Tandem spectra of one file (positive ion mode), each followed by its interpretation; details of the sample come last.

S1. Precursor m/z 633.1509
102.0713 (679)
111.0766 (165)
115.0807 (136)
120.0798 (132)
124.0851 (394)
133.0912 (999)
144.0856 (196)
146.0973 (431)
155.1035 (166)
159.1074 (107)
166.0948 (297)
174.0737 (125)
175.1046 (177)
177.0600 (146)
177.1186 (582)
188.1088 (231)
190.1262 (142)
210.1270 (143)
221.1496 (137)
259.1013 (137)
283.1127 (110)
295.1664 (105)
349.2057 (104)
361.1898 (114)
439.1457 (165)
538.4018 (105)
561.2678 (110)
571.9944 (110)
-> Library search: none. No formula scored well. Low-mass fragments fit 146.0973 C10H12N+. It comes off at 371 s.

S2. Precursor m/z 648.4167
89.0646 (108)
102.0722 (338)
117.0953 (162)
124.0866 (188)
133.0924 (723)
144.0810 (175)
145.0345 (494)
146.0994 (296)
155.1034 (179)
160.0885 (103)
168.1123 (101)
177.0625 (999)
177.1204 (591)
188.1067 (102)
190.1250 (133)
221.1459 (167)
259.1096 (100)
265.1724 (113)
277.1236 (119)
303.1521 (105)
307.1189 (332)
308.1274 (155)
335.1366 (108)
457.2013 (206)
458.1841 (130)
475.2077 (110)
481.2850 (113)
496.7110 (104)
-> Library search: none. No formula scored well. Low-mass fragments fit 144.0810 C10H10N+. It comes off at 373 s.

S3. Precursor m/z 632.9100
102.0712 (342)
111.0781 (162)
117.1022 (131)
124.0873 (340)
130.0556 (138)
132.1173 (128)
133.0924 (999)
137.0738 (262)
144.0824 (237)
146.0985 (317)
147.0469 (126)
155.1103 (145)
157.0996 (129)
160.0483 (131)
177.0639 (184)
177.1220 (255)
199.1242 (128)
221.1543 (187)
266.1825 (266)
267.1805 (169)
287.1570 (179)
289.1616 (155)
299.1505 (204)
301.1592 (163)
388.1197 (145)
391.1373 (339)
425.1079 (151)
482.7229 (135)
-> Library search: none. No formula scored well. Low-mass fragments fit 144.0824 C10H10N+, 117.1022 C5H13N2O+. It comes off at 373 s.

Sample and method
Species: Homo sapiens
Acquired on: maXis
Study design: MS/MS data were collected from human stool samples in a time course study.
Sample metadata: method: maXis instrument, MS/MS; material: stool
Data set: Human Stool Study from Human Stool
Accession: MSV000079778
